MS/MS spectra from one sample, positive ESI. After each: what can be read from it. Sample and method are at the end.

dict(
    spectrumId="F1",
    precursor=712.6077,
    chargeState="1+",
    msms=[(81.0705, 33, "C6H9+"), (83.0862, 13, "C6H11+"), (85.0653, 5, "C5H9O+"), (85.1016, 14, "C6H13+"), (90.9033, 2), (95.0860, 71, "C7H11+"), (97.1019, 13, "C7H13+"), (99.1174, 2), (109.1015, 59, "C8H13+"), (111.1169, 7, "C8H15+"), (119.0857, 4, "C9H11+"), (123.1170, 14, "C9H15+"), (125.1324, 2), (137.0965, 3), (137.1321, 4), (159.1019, 5, "C8H15O3+"), (173.1174, 14, "C9H17O3+"), (211.2056, 8, "C14H27O+"), (217.8210, 2), (239.2372, 7, "C16H31O+"), (313.2734, 2), (332.3873, 2), (337.2724, 3), (411.3097, 9), (425.3254, 13), (439.3416, 100), (453.3567, 26), (467.3728, 49), (495.4083, 3), (523.4720, 47, "C33H63O4+"), (537.4879, 17, "C34H65O4+"), (551.5006, 6), (565.5197, 11, "C36H69O4+")]
)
Ion formula probably C42H82NO7+. Estimated probability 0.81. It comes off at 11.0 min.

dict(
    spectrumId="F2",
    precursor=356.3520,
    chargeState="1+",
    msms=[(81.0704, 16, "C6H9+"), (83.0861, 28, "C6H11+"), (85.1017, 7, "C6H13+"), (86.0604, 3), (93.0705, 8, "C7H9+"), (95.0859, 21, "C7H11+"), (97.0652, 8, "C6H9O+"), (97.1016, 31, "C7H13+"), (100.0761, 11, "C5H10NO+"), (107.0857, 9, "C8H11+"), (109.1015, 14, "C8H13+"), (111.0806, 9, "C7H11O+"), (111.1171, 18, "C8H15+"), (114.0915, 9, "C6H12NO+"), (121.1012, 14, "C9H13+"), (123.1170, 8, "C9H15+"), (125.0965, 6, "C8H13O+"), (125.1328, 5, "C9H17+"), (128.1071, 8, "C7H14NO+"), (135.1168, 18, "C10H15+"), (137.1326, 5, "C10H17+"), (139.1122, 4, "C9H15O+"), (142.1228, 5, "C8H16NO+"), (149.1324, 13, "C11H17+"), (163.1478, 10, "C12H19+"), (177.1635, 5, "C13H21+"), (191.1791, 4), (198.1848, 3), (212.2021, 3), (226.2166, 4), (275.2731, 4, "C20H35+ (loss of C2H11NO2)"), (293.2839, 5, "C20H37O+ (loss of C2H9NO)"), (303.3042, 22), (310.3100, 16), (321.3150, 30), (338.3415, 100)]
)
C22H46NO2+; most likely C22H45NO2 as [M+H]+. No structure assigned. Estimated probability 0.90. It comes off at 11.1 min.

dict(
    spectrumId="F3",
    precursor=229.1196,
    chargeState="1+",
    msms=[(81.0453, 8, "C4H5N2+"), (83.0608, 4, "C4H7N2+"), (93.0452, 5, "C5H5N2+"), (95.0609, 5, "C5H7N2+"), (106.0403, 20, "C5H4N3+"), (107.0606, 4, "C6H7N2+"), (110.0716, 14, "C5H8N3+"), (120.0556, 11, "C6H6N3+"), (122.0716, 17, "C6H8N3+"), (123.0663, 4, "C5H7N4+"), (134.0714, 8, "C7H8N3+ (loss of C4H5N3)"), (135.0667, 6, "C6H7N4+ (loss of C5H6N2)"), (136.0867, 4, "C7H10N3+ (loss of C4H3N3)"), (146.0712, 15, "C8H8N3+ (loss of C3H5N3)"), (147.0662, 62, "C7H7N4+ (loss of C4H6N2)"), (147.0787, 17, "C8H9N3+•"), (148.0740, 8, "C7H8N4+•"), (148.0869, 4, "C8H10N3+ (loss of C3H3N3)"), (149.0821, 14, "C7H9N4+ (loss of C4H4N2)"), (150.0896, 4), (161.0821, 23, "C8H9N4+ (loss of C3H4N2)"), (162.0895, 6), (163.0974, 9, "C8H11N4+ (loss of C3H2N2)"), (164.0813, 4), (171.0658, 5), (173.0824, 5, "C9H9N4+ (loss of C2H4N2)"), (175.0975, 5, "C9H11N4+ (loss of C2H2N2)"), (186.0773, 4, "C9H8N5+ (loss of C2H5N)"), (187.0979, 54, "C10H11N4+ (loss of CH2N2)"), (188.0924, 67), (188.1057, 72, "C10H12N4+•"), (189.1007, 18, "C9H11N5+•"), (202.1086, 20, "C10H12N5+ (loss of HCN)"), (206.1024, 5), (212.0930, 14, "C11H10N5+ (loss of NH3)"), (229.1194, 100, "C11H13N6+ precursor")]
)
Ion formula probably C11H13N6+. Estimated probability 0.57. It comes off at 11.2 min.

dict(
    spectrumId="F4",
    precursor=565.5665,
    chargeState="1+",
    msms=[(281.2950, 29, "C18H37N2+"), (282.2790, 100, "C18H36NO+"), (299.3055, 22, "C18H39N2O+"), (309.3263, 31, "C20H41N2+"), (310.3102, 94), (314.1375, 5), (327.3365, 19), (547.5556, 2), (565.5677, 14, "C36H73N2O2+ precursor")]
)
[M+H]+ of C36H72N2O2; probably N-[2-(hexadecanoylamino)ethyl]octadecanamide, CCCCCCCCCCCCCCCCCC(=O)NCCNC(=O)CCCCCCCCCCCCCCC or a near isomer. Class: Fatty Acyls. Estimated probability 0.73. It comes off at 11.2 min.
Chance of each structure for C36H72N2O2 [M+H]+: N-[2-(hexadecanoylamino)ethyl]octadecanamide, CCCCCCCCCCCCCCCCCC(=O)NCCNC(=O)CCCCCCCCCCCCCCC, p=0.73; not listed, p=0.27

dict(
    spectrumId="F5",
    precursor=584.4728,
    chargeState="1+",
    msms=[(83.0861, 6, "C6H11+"), (85.1017, 15, "C6H13+"), (87.0446, 5, "C4H7O2+"), (89.0602, 100, "C4H9O2+"), (97.1016, 4, "C7H13+"), (111.1174, 3), (117.0913, 8, "C6H13O2+"), (131.0703, 2), (133.0860, 55, "C6H13O3+"), (177.1122, 19, "C8H17O4+"), (221.1385, 3), (283.1743, 2), (285.2790, 9, "C18H37O2+"), (329.3035, 4), (371.2273, 7), (479.3925, 2), (567.4455, 10)]
)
[M+NH4]+ of C30H62O9; a weak lead is CCCCCCCCCCCCCCOCCOCCOCCOCCOCCOCCOCCOCCO or something close to it. Estimated probability 0.65. It comes off at 11.2 min.
Chance of each structure for C30H62O9 [M+NH4]+: CCCCCCCCCCCCCCOCCOCCOCCOCCOCCOCCOCCOCCO, p=0.65; not listed, p=0.35

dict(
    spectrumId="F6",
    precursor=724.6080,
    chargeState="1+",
    msms=[(79.0547, 3), (81.0704, 24, "C6H9+"), (83.0861, 22, "C6H11+"), (85.0654, 19, "C5H9O+"), (85.1018, 12, "C6H13+"), (93.0703, 6, "C7H9+"), (95.0496, 10, "C6H7O+"), (95.0860, 34, "C7H11+"), (97.1016, 18, "C7H13+"), (107.0858, 4), (109.1016, 16, "C8H13+"), (111.0806, 2), (111.1172, 3), (113.0600, 21, "C6H9O2+"), (121.1012, 10, "C9H13+"), (123.1171, 7, "C9H15+"), (131.0704, 6, "C6H11O3+"), (135.1169, 13, "C10H15+"), (137.1328, 3), (139.1116, 3), (149.1324, 5, "C11H17+"), (151.1482, 3), (153.1277, 2), (187.0961, 3), (239.2362, 6), (247.2417, 4), (265.2528, 8, "C18H33O+"), (313.2734, 6), (339.2877, 3), (423.3082, 2), (425.3260, 94, "C25H45O5+"), (437.3248, 3), (439.3426, 2), (451.3418, 83, "C27H47O5+"), (453.3567, 3), (577.5192, 100, "C37H69O4+")]
)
Ion formula probably C43H82NO7+. It comes off at 11.3 min.

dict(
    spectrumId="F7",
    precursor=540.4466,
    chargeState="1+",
    msms=[(81.0704, 4), (83.0861, 6, "C6H11+"), (85.1016, 20, "C6H13+"), (87.0444, 5, "C4H7O2+"), (89.0602, 100), (95.0862, 4), (97.1017, 7, "C7H13+"), (111.1170, 7, "C8H15+"), (117.0911, 3), (125.1326, 3), (127.1483, 2), (130.0868, 2), (133.0860, 67), (177.1119, 21), (217.1946, 2), (221.1383, 4), (241.2525, 2), (283.1746, 4), (285.2784, 7), (327.2005, 13), (329.3056, 5), (523.4196, 18)]
)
[M+NH4]+ of C28H58O8; a weak lead is CCCCCCCCCCCCCCOCCOCCOCCOCCOCCOCCOCCO or something close to it. Estimated probability 0.52. It comes off at 11.3 min.
Chance of each structure for C28H58O8 [M+NH4]+: CCCCCCCCCCCCCCOCCOCCOCCOCCOCCOCCOCCO, p=0.52; not listed, p=0.48

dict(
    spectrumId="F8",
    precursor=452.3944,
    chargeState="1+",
    msms=[(83.0863, 3), (85.1017, 16, "C6H13+"), (87.0445, 2), (89.0602, 100), (97.1015, 4), (107.0706, 3), (111.1170, 3), (133.0860, 57), (151.0964, 5, "C6H15O4+"), (177.1120, 10), (195.1226, 4, "C8H19O5+"), (239.1486, 22, "C10H23O6+"), (285.2787, 6), (435.3680, 28, "C24H51O6+ (loss of NH3)")]
)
[M+NH4]+ of C24H50O6; probably CCCCCCCCCCCCCCOCCOCCOCCOCCOCCO or a near isomer. Estimated probability 0.73. It comes off at 11.3 min.
Chance of each structure for C24H50O6 [M+NH4]+: CCCCCCCCCCCCCCOCCOCCOCCOCCOCCO, p=0.73; not listed, p=0.27

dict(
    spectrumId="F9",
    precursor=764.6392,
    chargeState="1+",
    msms=[(79.0549, 5, "C6H7+"), (81.0705, 36, "C6H9+"), (83.0861, 16, "C6H11+"), (85.0653, 4), (85.1015, 9, "C6H13+"), (91.0546, 7, "C7H7+"), (93.0704, 6, "C7H9+"), (95.0860, 37, "C7H11+"), (97.0650, 3), (97.1016, 7, "C7H13+"), (107.0857, 6, "C8H11+"), (109.1015, 74, "C8H13+"), (111.0808, 4, "C7H11O+"), (119.0858, 7, "C9H11+"), (121.1011, 7, "C9H13+"), (123.1167, 13, "C9H15+"), (133.1012, 5, "C10H13+"), (135.1169, 4, "C10H15+"), (137.0966, 4), (137.1324, 5, "C10H17+"), (147.1171, 3), (149.1325, 3), (155.1066, 8, "C9H15O2+"), (161.1327, 4, "C12H17+"), (173.1171, 22, "C9H17O3+"), (239.2363, 3), (245.2259, 3), (263.2365, 7), (313.2744, 3), (319.2615, 3), (465.3585, 7, "C28H49O5+"), (467.3730, 73, "C28H51O5+"), (479.3693, 4), (491.3727, 100), (493.3914, 8, "C30H53O5+"), (575.5032, 62, "C37H67O4+")]
)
Ion formula probably C46H86NO7+. Estimated probability 0.84. It comes off at 11.3 min.

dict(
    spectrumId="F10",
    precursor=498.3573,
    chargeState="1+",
    msms=[(107.0495, 100, "C7H7O+"), (163.1117, 56, "C11H15O+"), (191.1066, 23, "C12H15O2+"), (219.1742, 33, "C15H23O+"), (229.0861, 21, "C14H13O3+"), (247.1692, 44, "C16H23O2+"), (285.1483, 55, "C18H21O3+"), (313.1423, 3), (341.2114, 20, "C22H29O3+"), (369.2063, 16, "C23H29O4+"), (425.2700, 7, "C27H37O4+ (loss of C4H11N)"), (457.2195, 3), (498.3585, 9, "C31H48NO4+ precursor")]
)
C31H48NO4+; most likely C31H44O4 as [M+NH4]+. No structure assigned. Estimated probability 0.88. It comes off at 11.4 min.

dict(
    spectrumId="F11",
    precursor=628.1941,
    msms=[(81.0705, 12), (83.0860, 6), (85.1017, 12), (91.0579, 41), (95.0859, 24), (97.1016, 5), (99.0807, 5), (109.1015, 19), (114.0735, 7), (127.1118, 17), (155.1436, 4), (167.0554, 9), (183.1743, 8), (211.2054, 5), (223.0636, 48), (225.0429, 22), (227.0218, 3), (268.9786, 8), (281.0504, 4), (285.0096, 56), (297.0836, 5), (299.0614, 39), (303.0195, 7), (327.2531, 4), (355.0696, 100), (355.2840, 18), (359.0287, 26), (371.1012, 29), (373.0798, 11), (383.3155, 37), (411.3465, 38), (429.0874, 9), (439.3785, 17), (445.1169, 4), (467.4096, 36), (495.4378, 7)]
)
Reads as siloxane background ion. Estimated probability 0.95. It comes off at 11.5 min.

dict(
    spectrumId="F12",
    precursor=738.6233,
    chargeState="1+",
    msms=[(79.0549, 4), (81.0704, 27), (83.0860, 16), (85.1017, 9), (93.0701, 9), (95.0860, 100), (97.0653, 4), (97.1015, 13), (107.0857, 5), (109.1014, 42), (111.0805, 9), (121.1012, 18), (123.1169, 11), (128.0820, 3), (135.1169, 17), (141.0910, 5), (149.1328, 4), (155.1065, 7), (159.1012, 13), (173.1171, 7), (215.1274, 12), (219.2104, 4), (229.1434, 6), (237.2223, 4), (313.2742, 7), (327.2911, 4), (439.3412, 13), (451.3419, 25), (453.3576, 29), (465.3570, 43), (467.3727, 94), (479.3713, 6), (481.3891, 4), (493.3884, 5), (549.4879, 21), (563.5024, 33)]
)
Unassigned. It comes off at 11.5 min.

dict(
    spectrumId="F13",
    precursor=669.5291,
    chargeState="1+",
    msms=[(79.0548, 14, "C6H7+"), (81.0704, 67, "C6H9+"), (83.0862, 17, "C6H11+"), (91.0546, 10, "C7H7+"), (93.0703, 24, "C7H9+"), (95.0860, 62, "C7H11+"), (97.0651, 8, "C6H9O+"), (97.1017, 11, "C7H13+"), (105.0700, 9, "C8H9+"), (107.0856, 16, "C8H11+"), (109.1015, 42, "C8H13+"), (119.0857, 10, "C9H11+"), (121.1014, 22, "C9H13+"), (123.1169, 25, "C9H15+"), (131.0855, 8, "C10H11+"), (133.1014, 13, "C10H13+"), (135.1169, 20, "C10H15+"), (137.1320, 13, "C10H17+"), (139.1118, 10, "C9H15O+"), (147.1168, 14, "C11H15+"), (149.1325, 13, "C11H17+"), (161.1323, 11, "C12H17+"), (163.1484, 10, "C12H19+"), (165.1270, 8, "C11H17O+"), (245.2266, 8, "C18H29+"), (261.2213, 16, "C18H29O+"), (263.2369, 12, "C18H31O+"), (277.2156, 8), (279.2313, 39), (337.2736, 90, "C21H37O3+"), (339.2881, 17), (351.2531, 14, "C21H35O4+"), (353.2686, 32, "C21H37O4+"), (371.2791, 36, "C21H39O5+"), (615.4958, 25), (633.5090, 100, "C39H69O6+ (loss of 2 H2O)")]
)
Ion formula probably C39H73O8+. It comes off at 11.5 min.

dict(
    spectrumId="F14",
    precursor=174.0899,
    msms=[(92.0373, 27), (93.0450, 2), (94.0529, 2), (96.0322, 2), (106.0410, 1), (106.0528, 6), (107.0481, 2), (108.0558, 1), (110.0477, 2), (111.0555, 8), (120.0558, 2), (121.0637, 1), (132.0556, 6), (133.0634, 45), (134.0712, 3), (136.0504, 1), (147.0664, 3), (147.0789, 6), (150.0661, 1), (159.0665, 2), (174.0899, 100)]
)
Mass differences fit HCN to 147.0789. It comes off at 11.5 min.

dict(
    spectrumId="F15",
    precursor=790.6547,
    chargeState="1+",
    msms=[(79.0548, 7, "C6H7+"), (81.0705, 38, "C6H9+"), (83.0861, 14, "C6H11+"), (85.0653, 3), (91.0547, 7, "C7H7+"), (93.0703, 12, "C7H9+"), (95.0860, 39, "C7H11+"), (97.0651, 3), (97.1015, 11, "C7H13+"), (99.0807, 3), (105.0699, 3), (107.0858, 8, "C8H11+"), (109.1015, 85, "C8H13+"), (111.0808, 6, "C7H11O+"), (111.1173, 3), (119.0859, 9, "C9H11+"), (121.1013, 13, "C9H13+"), (123.1167, 8, "C9H15+"), (133.1011, 4), (135.1170, 12, "C10H15+"), (137.0961, 4), (137.1326, 3), (147.1165, 3), (149.1325, 6, "C11H17+"), (151.1479, 3), (155.1065, 8, "C9H15O2+"), (161.1323, 3), (163.1484, 3), (173.1172, 19, "C9H17O3+"), (229.1428, 3), (245.2263, 3), (263.2371, 7, "C18H31O+"), (265.2526, 7, "C18H33O+"), (491.3730, 100, "C30H51O5+"), (493.3885, 77, "C30H53O5+"), (601.5192, 57, "C39H69O4+")]
)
C48H88NO7+; most likely C48H84O7 as [M+NH4]+. No structure assigned. Estimated probability 0.94. It comes off at 11.6 min.

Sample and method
Mass spectrometer: Q Exactive
Run type: standard
Method: Q Exactive, positive mode, top5 DDA
Study: Pseudonitzschia Cell Extracts 191228
